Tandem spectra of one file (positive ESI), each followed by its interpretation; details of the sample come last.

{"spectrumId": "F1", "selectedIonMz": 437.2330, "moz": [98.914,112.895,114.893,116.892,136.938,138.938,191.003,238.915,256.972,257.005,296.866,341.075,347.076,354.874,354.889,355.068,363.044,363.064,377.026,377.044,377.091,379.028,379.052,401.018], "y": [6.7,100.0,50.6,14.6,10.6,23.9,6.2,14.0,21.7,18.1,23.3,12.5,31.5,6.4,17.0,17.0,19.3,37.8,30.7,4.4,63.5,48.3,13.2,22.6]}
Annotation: Composition C18H38NaO10+; not identified further. This ion alone may not settle the call. Eluted at 0.4 min.

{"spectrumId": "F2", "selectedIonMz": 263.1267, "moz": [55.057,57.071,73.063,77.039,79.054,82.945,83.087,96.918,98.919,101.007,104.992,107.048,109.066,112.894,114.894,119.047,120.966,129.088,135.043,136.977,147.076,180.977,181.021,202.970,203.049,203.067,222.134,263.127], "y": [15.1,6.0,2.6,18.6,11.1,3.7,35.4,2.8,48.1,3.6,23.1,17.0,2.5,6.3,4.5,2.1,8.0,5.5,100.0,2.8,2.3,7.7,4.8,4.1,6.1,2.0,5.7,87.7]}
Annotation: Low-mass fragments fit 83.087 C6H11+, 79.054 C6H7+, 77.039 C6H5+, 57.071 C4H9+. Formula: undetermined. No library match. Eluted at 0.4 min.

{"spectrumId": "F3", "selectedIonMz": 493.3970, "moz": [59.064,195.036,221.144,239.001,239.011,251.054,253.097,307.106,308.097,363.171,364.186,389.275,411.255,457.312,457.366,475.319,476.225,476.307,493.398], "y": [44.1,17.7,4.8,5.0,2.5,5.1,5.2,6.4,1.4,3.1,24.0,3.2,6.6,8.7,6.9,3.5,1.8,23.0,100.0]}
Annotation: Composition C29H53N2O4+; not identified further. This ion alone may not settle the call. Eluted at 1.2 min.

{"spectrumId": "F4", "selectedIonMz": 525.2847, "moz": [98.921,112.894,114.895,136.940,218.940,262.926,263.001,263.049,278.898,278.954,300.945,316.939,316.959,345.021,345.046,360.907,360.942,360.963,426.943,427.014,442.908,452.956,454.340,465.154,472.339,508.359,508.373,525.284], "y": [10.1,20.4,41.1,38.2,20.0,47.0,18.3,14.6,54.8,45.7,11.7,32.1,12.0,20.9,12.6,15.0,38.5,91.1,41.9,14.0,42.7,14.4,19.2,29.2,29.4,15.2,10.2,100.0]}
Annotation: Tentative composition C22H46NaO12+. This ion alone may not settle the call. Eluted at 0.4 min.

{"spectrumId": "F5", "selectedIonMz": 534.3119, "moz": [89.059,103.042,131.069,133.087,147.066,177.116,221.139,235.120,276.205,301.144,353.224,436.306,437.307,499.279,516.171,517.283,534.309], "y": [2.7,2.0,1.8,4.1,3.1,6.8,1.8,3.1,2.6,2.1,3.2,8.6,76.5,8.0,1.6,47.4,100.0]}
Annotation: Precursor loses H2O + NH3 to 499.279. Formula candidates: C26H49NO8P+ (89% of fragment height). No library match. Eluted at 0.4 min.

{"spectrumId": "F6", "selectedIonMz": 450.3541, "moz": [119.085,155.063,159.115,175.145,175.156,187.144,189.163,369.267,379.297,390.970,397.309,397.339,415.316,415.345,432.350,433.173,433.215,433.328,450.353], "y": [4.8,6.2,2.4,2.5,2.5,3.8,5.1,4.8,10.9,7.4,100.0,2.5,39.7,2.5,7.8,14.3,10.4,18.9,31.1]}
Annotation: Tentative composition C27H48NO4+. Class: Steroids and steroid derivatives. (p = 0.76). Eluted at 1.2 min.
Peak assignments: m/z 119.085 C9H11+ | m/z 189.163 C14H21+ | m/z 379.297 C27H39O+ loss of H9NO3 | m/z 397.309 C27H41O2+ loss of 2 H2O + NH3 | m/z 432.350 C27H46NO3+ loss of H2O | m/z 433.328 C27H45O4+ loss of NH3 | m/z 450.353 C27H48NO4+ (precursor)
Candidates for C27H44O4 [M+NH4]+, with the chance of each: 3beta,7alpha-Dihydroxy-5-cholestenoate, CC(CCCC(C)C1CCC2C3C(O)C=C4CC(O)CCC4(C)C3CCC12C)C(=O)O 0.15 | other 0.85

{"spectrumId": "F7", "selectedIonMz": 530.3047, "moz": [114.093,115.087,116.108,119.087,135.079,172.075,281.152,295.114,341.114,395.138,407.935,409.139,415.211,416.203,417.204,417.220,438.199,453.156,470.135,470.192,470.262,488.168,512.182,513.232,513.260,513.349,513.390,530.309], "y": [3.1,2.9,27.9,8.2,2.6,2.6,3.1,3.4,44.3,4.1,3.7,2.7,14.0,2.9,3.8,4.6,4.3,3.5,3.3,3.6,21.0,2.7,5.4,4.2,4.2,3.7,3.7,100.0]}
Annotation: Low-mass fragments fit 119.087 C9H11+, 116.108 C6H14NO+, 115.087 C5H11N2O+. Formula: undetermined. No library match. Eluted at 0.7 min.

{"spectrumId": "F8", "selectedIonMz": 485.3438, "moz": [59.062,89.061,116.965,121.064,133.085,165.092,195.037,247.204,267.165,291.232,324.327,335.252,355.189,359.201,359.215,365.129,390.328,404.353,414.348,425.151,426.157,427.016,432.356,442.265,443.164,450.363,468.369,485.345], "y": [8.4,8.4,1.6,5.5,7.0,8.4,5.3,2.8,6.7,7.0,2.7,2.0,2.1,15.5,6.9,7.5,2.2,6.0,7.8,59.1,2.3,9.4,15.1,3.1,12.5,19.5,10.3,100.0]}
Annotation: Tentative composition C27H49O7+. Eluted at 1.5 min.

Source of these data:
Species: Homo sapiens
Study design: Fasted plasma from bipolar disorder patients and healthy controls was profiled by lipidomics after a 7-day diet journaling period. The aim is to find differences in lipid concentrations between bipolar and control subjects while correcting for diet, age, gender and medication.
Sample: clinical group: bipolar disorder (type I); method: positive mode QTOF; material: fasted plasma
Title: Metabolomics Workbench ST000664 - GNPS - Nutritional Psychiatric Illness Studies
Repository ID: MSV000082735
